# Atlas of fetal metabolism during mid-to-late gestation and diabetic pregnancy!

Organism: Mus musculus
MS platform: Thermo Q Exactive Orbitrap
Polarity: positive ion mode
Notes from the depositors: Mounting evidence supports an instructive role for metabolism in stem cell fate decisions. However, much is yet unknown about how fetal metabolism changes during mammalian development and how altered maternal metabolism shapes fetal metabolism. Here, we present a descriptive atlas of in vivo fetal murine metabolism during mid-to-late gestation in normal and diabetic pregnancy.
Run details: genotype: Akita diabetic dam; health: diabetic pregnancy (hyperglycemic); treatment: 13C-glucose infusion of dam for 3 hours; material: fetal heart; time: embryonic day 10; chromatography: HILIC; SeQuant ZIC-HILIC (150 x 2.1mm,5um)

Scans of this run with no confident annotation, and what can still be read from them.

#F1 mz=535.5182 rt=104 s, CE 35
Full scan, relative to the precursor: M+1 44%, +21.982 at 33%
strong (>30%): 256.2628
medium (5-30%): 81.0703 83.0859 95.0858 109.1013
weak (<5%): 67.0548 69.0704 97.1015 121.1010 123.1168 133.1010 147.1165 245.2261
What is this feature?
Fragments with one fitting formula: 109.1013 C8H13+, 95.0858 C7H11+, 81.0703 C6H9+. Candidate ion formulas, none certain: C34H67N2O2+ (score 0.56, explains 100%).

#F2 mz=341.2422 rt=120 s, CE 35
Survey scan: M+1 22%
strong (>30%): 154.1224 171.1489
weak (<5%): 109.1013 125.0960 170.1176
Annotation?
C18H33N2O4+; most likely C18H32N2O4 as [M+H]+. No structure assigned. Estimated probability 0.87.

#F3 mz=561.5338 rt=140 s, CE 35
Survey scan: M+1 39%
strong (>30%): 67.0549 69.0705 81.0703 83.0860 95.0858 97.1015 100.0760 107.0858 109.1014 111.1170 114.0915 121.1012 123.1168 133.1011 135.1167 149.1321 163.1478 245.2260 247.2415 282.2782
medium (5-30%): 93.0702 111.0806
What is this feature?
Fragments with one fitting formula: 97.1015 C7H13+, 95.0858 C7H11+, 81.0703 C6H9+. Candidate ion formulas, none certain: C36H69N2O2+ (score 0.75, explains 100%).

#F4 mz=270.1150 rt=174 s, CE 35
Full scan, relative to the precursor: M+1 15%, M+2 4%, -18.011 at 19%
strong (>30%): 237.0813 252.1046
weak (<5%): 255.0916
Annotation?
Precursor loses H2O to 252.1046. Candidate ion formulas, none certain: C13H20NO3S+ (score 0.88, explains 85%). Top candidate: [M+H]+ of C13H19NO3S.

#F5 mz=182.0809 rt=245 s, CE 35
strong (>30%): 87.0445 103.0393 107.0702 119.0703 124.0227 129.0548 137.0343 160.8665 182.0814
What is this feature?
Tentative composition C9H12NO3+. The spectrum may be mixed.

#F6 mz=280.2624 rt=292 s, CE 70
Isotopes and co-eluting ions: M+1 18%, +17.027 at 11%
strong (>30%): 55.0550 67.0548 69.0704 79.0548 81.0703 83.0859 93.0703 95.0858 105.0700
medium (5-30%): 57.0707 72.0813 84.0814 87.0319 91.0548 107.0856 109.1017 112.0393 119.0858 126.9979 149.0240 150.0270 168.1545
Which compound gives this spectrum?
Fragments with one fitting formula: 95.0858 C7H11+, 81.0703 C6H9+, 67.0548 C5H7+. Candidate ion formulas, none certain: C18H34NO+ (score 0.84, explains 89%).

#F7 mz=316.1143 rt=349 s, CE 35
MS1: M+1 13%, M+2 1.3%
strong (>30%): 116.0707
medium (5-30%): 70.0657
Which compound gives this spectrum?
Fragments with one fitting formula: 116.0707 C5H10NO2+, 70.0657 C4H8N+. Possible markers: 70.0657 (proline immonium). Candidate ion formulas, none certain: C10H23NO8P+ (score 0.63, explains 93%); C12H18N3O7+ (score 0.11, explains 93%). Top candidate: [M+H]+ of C10H22NO8P.

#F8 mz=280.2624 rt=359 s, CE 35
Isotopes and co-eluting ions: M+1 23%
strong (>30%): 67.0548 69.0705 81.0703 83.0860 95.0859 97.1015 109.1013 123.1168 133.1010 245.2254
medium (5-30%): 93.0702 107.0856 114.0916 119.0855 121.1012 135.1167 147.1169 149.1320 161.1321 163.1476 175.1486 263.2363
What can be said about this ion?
Precursor loses NH3 to 263.2363, H2O + NH3 to 245.2254. Tentatively the lipid FA 18:2 amide (C18H33NO, [M+H]+). Estimated probability 0.66.

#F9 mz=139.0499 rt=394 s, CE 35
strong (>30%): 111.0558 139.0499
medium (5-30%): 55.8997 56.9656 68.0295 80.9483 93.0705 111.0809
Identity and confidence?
Precursor loses CO to 111.0558. Tentative composition C6H7N2O2+. The spectrum may be mixed.

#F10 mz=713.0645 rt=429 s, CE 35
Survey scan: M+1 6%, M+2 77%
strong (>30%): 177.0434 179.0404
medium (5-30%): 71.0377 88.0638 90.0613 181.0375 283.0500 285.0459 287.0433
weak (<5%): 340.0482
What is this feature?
Candidate ion formulas, none certain: C18H26N4O24P+ (score 0.18, explains 87%).

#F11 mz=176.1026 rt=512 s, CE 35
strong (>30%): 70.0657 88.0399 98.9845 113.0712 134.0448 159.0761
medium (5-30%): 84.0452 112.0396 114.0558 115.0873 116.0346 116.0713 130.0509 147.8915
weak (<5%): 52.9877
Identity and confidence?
Precursor loses NH3 to 159.0761. Likely Citrulline, NC(=O)NCCCC(N)C(=O)O (C6H13N3O3, [M+H]+). Estimated probability 0.89. The spectrum may be mixed.
Structure candidates for C6H13N3O3 [M+H]+, most likely first: Citrulline, NC(=O)NCCCC(N)C(=O)O (89%); none of these (11%)

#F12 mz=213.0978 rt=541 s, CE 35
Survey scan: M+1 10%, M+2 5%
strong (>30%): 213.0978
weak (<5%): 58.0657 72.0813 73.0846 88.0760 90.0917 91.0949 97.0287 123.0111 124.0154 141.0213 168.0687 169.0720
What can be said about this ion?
The ion is C7H18NO4S+. What was isolated is the M+1 isotope of that ion. Estimated probability 0.98.

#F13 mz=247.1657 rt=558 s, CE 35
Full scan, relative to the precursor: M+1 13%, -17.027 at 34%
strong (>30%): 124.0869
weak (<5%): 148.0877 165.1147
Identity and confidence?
Tentative composition C12H19N6+. Estimated probability 0.74.

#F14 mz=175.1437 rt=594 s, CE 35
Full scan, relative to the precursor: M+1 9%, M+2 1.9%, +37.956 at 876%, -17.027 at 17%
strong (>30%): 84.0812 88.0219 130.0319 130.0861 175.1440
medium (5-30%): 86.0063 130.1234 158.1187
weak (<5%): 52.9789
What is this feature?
Precursor loses CH3NO to 130.1234, C2H7N to 130.0861, C3H9NO2 to 84.0812. Tentative composition C8H19N2O2+. This ion alone may not settle the call. Estimated probability 0.75.

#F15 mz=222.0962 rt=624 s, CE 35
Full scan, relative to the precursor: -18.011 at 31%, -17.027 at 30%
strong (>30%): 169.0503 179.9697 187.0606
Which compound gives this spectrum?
Precursor loses H2O + NH3 to 187.0606. Tentative composition C8H16NO6+. Estimated probability 0.72.

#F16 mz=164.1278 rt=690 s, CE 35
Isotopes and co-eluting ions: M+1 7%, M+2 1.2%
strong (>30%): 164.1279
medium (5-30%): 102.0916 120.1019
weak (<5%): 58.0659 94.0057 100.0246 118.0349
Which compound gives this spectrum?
[M]+ of C7H18NO3; a weak lead is tris(2-hydroxyethyl)-methylazanium, C[N+](CCO)(CCO)CCO or something close to it. Class: Organonitrogen compounds. Estimated probability 0.52.
Structure candidates for C7H18NO3 [M]+, most likely first: tris(2-hydroxyethyl)-methylazanium, C[N+](CCO)(CCO)CCO (42%); none of these (58%)

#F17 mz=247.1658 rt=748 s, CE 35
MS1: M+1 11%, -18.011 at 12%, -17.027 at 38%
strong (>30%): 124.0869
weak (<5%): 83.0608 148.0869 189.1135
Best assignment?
Tentative composition C12H19N6+. Estimated probability 0.74.

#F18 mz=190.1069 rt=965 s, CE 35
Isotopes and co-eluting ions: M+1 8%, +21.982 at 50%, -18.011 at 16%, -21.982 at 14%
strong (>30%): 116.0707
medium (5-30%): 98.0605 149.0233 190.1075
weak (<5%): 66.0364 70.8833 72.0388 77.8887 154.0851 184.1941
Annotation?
The ion is C8H16NO4+. Class: Carboxylic acids and derivatives. This scan alone may not settle the call. Estimated probability 0.98.

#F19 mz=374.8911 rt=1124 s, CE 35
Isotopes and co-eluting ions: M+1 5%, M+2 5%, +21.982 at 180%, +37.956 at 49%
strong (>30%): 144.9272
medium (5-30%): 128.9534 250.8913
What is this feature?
Reads as inorganic or metal-containing ion. Estimated probability 0.80.

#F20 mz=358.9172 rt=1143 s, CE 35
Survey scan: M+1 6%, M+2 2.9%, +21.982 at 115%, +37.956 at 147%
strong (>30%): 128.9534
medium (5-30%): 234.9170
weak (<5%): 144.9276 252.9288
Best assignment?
Reads as inorganic or metal-containing ion. Estimated probability 0.80.

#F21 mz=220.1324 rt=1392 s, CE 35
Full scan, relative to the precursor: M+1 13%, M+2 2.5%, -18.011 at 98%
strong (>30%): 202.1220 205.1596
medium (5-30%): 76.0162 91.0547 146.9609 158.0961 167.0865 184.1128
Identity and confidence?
Precursor loses H2O to 202.1220, 2 H2O to 184.1128. Tentative composition C13H18NO2+. Estimated probability 0.90.
Structure candidates for C13H17NO2 [M+H]+, most likely first: 7-(1-hydroxyethyl)-3,3,5-trimethyl-1H-indol-2-one, Cc1cc(C(C)O)c2c(c1)C(C)(C)C(=O)N2 (11%); 1-[(2S)-pyrrolidin-2-yl]-3,4-dihydroisochromen-1-ol, OC1(C2CCCN2)OCCc2ccccc21 (7%); 10-oxido-1,2,3,4,5,6,7,8-octahydroacridin-10-ium-4-ol, [O-][n+]1c2c(cc3c1C(O)CCC3)CCCC2 (3%); none of these (79%)

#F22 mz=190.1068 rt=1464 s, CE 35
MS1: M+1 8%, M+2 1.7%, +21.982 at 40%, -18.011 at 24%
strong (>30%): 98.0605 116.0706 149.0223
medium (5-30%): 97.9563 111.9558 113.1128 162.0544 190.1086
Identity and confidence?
The ion is C8H16NO4+. This scan alone may not settle the call. Estimated probability 0.98.

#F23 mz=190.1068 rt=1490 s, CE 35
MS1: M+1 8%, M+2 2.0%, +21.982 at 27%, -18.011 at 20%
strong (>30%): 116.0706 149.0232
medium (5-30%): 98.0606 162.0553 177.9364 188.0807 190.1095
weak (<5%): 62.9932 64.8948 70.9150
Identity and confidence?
The ion is C8H16NO4+. This scan alone may not settle the call. Estimated probability 0.98.
